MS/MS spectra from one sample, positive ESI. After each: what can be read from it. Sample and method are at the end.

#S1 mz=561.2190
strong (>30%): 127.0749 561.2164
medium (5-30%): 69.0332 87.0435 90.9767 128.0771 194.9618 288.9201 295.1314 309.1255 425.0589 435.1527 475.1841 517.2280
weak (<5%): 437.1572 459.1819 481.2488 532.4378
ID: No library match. No formula scored well. Precursor loses CO2 to 517.2280. RT = 19.1 min

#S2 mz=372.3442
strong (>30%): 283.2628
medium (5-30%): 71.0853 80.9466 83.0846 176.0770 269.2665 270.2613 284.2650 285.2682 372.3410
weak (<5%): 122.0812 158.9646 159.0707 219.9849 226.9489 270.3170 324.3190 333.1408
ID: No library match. No formula scored well. RT = 19.1 min

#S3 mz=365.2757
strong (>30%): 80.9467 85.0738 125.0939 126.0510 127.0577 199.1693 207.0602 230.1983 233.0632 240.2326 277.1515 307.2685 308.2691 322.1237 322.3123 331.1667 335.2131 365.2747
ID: Ion formula probably C19H38N2NaO3+. A better scan would help confirm this. Some main peaks are unassigned, so the spectrum may be mixed. RT = 19.1 min

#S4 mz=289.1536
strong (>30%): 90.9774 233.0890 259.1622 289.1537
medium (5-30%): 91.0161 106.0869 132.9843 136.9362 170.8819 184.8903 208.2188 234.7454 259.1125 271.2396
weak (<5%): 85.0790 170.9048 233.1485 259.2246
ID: Ion formula probably C12H27NaO4P+. A better scan would help confirm this. Some main peaks are unassigned, so the spectrum may be mixed. RT = 19.1 min

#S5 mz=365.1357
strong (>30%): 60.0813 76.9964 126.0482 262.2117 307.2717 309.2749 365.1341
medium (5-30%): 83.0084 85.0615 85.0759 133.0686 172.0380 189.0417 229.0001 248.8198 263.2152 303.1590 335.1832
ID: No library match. No formula scored well. RT = 19.1 min

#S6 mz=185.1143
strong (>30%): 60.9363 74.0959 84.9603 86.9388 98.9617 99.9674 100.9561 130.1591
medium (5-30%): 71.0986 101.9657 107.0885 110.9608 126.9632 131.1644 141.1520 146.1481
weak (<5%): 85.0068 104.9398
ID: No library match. No formula scored well. RT = 19.1 min

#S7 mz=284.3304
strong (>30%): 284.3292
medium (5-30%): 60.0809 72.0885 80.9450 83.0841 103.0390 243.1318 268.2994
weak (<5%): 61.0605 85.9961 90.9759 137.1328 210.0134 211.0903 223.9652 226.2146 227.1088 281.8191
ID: The ion is C19H42N+. RT = 19.2 min

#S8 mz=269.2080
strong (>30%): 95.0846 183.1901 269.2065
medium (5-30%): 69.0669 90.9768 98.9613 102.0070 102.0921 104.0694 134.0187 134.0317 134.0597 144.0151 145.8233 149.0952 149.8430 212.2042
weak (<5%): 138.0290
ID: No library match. No formula scored well. RT = 19.2 min

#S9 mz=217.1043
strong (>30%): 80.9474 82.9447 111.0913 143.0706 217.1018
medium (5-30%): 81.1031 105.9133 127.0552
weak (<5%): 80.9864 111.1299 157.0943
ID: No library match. No formula scored well. RT = 19.2 min

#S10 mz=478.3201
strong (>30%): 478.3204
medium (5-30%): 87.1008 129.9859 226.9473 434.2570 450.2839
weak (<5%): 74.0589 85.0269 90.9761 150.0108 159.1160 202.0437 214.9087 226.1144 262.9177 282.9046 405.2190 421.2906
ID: Ion formula probably C33H40N3+. RT = 19.2 min

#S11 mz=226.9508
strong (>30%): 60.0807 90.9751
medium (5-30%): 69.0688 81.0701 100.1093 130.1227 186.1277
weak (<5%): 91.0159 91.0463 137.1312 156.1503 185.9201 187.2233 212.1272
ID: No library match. No formula scored well. RT = 19.2 min

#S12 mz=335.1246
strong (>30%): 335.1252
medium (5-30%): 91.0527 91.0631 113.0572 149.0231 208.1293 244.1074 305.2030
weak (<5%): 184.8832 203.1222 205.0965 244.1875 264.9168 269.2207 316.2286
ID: Ion formula probably C19H20NaO4+. (p = 0.71). RT = 19.2 min.
Fragment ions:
  113.0572 C4H10NaO2+
  149.0231 C8H5O3+
  244.1074 C13H17NaO3+•
  335.1252 C19H20NaO4+ (precursor)

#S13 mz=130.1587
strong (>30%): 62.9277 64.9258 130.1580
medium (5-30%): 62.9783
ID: Ion formula probably C8H20N+. Some main peaks are unassigned, so the spectrum may be mixed. RT = 19.2 min

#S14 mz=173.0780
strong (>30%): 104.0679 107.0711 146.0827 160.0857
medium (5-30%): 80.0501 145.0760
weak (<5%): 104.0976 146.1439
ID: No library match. No formula scored well. RT = 19.2 min

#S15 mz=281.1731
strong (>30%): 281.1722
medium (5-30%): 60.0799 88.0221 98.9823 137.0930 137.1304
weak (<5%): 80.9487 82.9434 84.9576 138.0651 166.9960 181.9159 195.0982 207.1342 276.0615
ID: Ion formula probably C14H26NaO4+. Another ion of the same compound would help confirm this. RT = 19.3 min

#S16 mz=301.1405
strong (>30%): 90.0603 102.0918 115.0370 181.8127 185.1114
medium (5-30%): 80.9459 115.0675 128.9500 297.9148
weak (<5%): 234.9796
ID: Ion formula probably C16H22NaO4+. Some main peaks are unassigned, so the spectrum may be mixed. RT = 19.3 min

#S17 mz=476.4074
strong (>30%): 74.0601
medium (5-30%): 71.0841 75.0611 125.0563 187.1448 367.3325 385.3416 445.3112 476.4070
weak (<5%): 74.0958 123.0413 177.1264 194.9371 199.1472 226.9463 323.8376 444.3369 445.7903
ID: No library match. Candidate ion formulas, none certain: C30H54NO3+, score 0.25. RT = 19.3 min

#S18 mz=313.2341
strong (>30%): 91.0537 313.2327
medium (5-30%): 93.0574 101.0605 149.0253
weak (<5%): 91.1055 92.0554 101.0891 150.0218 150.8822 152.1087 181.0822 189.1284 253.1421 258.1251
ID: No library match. No formula scored well. RT = 19.3 min

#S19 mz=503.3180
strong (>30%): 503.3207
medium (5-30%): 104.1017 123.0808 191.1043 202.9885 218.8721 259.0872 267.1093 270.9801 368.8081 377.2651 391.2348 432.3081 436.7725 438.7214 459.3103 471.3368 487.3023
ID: Ion formula probably C24H48NaO9+. Another ion of the same compound would help confirm this. RT = 19.3 min

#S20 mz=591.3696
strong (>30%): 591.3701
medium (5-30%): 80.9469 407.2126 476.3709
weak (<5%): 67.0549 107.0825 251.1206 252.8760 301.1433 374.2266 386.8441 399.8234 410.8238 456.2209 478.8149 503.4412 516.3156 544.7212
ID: Ion formula probably C28H56NaO11+. Another ion of the same compound would help confirm this. RT = 19.4 min

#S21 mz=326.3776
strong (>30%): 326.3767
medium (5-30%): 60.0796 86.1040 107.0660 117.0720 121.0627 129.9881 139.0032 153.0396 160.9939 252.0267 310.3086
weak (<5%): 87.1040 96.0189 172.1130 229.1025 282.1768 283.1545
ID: Ion formula probably C22H48N+. RT = 19.4 min

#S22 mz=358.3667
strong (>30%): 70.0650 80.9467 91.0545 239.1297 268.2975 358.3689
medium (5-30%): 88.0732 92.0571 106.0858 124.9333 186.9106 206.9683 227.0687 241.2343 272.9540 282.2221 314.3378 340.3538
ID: Ion formula probably C22H48NO2+. A better scan would help confirm this. RT = 19.4 min

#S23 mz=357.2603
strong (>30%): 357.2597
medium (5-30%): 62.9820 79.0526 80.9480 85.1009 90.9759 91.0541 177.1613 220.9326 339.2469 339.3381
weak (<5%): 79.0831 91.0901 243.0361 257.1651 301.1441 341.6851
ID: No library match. No formula scored well. RT = 19.5 min

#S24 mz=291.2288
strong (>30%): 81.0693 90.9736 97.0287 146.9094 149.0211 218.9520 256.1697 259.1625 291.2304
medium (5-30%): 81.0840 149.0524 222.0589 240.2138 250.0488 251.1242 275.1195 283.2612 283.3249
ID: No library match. No formula scored well. RT = 19.5 min

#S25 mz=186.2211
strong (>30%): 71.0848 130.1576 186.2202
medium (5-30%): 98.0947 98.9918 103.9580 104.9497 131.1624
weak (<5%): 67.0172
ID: Ion formula probably C12H28N+. RT = 19.5 min

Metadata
Organism or sample type: Homo sapiens
Acquired on: 6540 Q-TOF LC/MS
Time: 16 h
Treatment: IL-12/IL-18 plus anti-CD3/CD28
Material: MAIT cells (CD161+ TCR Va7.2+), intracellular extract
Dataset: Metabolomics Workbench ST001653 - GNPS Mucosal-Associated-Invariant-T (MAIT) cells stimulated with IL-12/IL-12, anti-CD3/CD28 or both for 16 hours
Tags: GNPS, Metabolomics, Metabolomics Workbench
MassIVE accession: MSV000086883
